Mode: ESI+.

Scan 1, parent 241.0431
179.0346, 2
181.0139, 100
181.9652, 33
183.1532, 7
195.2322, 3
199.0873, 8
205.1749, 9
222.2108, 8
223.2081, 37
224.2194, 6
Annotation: Likely inorganic or metal-containing ion. This scan alone may not settle the call. (p = 0.78). RT = 78.1 min

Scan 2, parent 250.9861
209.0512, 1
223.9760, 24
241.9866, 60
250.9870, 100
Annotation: Likely inorganic or metal-containing ion. (p = 0.80). RT = 78.2 min

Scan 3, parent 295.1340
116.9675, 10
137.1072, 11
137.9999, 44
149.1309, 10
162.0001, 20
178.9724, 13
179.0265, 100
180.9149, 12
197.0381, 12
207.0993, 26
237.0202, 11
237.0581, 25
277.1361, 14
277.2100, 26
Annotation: No confident match or formula. RT = 78.4 min

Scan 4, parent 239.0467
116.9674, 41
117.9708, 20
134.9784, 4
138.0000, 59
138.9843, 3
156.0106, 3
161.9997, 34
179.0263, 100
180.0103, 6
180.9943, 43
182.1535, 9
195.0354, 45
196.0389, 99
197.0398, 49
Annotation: Likely inorganic or metal-containing ion. This scan alone may not settle the call. (p = 0.78). RT = 78.5 min

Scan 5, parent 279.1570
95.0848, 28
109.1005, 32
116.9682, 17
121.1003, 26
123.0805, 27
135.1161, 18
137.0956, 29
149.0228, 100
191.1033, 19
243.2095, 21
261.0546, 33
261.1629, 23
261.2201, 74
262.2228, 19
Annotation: By mass alone: 137.0956 C9H13O+, 135.1161 C10H15+, 123.0805 C8H11O+, 121.1003 C9H13+, 109.1005 C8H13+, 95.0848 C7H11+. RT = 78.6 min

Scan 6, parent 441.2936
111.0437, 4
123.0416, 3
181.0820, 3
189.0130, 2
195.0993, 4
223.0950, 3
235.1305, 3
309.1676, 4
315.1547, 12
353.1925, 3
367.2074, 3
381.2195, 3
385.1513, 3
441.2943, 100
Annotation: Tentatively Diisononyl phthalate, CC(C)CCCCCCOC(=O)c1ccccc1C(=O)OCCCCCCC(C)C or a related isomer (C26H42O4, [M+Na]+). (p = 0.56). RT = 78.6 min.
Structure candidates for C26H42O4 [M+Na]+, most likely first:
Diisononyl phthalate, CC(C)CCCCCCOC(=O)c1ccccc1C(=O)OCCCCCCC(C)C, p=0.56
other, p=0.44
Peak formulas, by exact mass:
m/z 441.2943 C26H42NaO4+ (precursor)
m/z 315.1547 C17H24NaO4+
m/z 235.1305 C12H20NaO3+
m/z 223.0950 C12H15O4+
m/z 195.0993 C9H16NaO3+
m/z 181.0820 C8H14NaO3+
m/z 123.0416 C5H8NaO2+
m/z 111.0437 C6H7O2+

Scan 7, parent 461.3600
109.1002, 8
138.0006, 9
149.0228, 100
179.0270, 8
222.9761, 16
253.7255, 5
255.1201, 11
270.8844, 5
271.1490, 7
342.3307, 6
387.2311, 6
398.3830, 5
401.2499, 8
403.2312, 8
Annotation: Tentative composition C29H49O4+. This scan alone may not settle the call. (p = 0.71). RT = 78.8 min.
Peak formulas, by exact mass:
m/z 149.0228 C8H5O3+
m/z 109.1002 C8H13+

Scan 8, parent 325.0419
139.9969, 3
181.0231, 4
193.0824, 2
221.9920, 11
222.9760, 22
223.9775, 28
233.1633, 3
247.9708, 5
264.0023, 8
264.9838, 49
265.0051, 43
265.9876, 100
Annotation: Probably not a sample metabolite as such: calcium adduct ion, CaC16H15NO2S+. (p = 0.63). RT = 78.8 min

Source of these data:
Sample origin: Homo sapiens
Mass spectrometer: LTQ Orbitrap Velos
Study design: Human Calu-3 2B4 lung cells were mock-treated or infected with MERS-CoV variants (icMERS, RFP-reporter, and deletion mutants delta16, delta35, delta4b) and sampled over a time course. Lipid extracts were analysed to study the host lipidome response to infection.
This injection: method: lipidomics, positive mode; treatment: MERS-CoV expressing RFP infection; time: 7 hours; material: Calu-3 2B4 cells
Study: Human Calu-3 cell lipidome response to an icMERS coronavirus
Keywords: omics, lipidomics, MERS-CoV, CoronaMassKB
